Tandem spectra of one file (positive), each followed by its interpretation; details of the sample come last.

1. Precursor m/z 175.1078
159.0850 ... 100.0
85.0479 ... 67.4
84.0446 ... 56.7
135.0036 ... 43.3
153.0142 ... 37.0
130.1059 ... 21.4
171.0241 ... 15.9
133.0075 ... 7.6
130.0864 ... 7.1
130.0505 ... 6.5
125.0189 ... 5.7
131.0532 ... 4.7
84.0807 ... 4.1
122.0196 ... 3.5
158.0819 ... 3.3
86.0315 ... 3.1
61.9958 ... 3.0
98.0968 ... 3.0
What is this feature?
The ion is C7H15N2O3+. Some main peaks are unassigned, so the spectrum may be mixed. Eluted at 135 s.

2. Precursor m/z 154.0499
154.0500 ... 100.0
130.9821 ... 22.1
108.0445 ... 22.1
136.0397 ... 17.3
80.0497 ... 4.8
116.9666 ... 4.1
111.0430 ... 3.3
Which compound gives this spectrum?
Ion C7H8NO3+, likely [M+H]+ of C7H7NO3; structure open. Estimated probability 1.00. Eluted at 143 s.
Candidates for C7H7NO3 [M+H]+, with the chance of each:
  0.21 5-Aminosalicylic acid, Nc1ccc(O)c(C(=O)O)c1
  0.05 3-amino-4-hydroxybenzoic acid, Nc1cc(C(=O)O)ccc1O
  0.05 4-hydroxy-3-hydroxyiminocyclohexa-1,5-diene-1-carbaldehyde, O=CC1=CC(=NO)C(O)C=C1
  0.69 something else
Peak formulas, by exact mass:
  80.0497: C5H6N+ loss of C2H2O3
  108.0445: C6H6NO+ loss of CH2O2
  136.0397: C7H6NO2+ loss of H2O
  154.0500: precursor

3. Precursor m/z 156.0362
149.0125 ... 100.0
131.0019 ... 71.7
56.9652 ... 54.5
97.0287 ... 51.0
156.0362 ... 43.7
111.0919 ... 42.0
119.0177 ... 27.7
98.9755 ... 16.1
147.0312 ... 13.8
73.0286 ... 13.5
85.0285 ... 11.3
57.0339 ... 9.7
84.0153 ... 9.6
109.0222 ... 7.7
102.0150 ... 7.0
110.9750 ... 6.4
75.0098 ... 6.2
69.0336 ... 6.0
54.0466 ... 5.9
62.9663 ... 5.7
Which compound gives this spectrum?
Formula: undetermined. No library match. Eluted at 88 s.

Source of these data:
Organism or sample type: Camellia sinensis
MS platform: Thermo Q-Exactive Focus
Preparation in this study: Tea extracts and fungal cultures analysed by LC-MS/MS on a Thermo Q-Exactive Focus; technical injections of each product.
Material: dark tea leaves
Title: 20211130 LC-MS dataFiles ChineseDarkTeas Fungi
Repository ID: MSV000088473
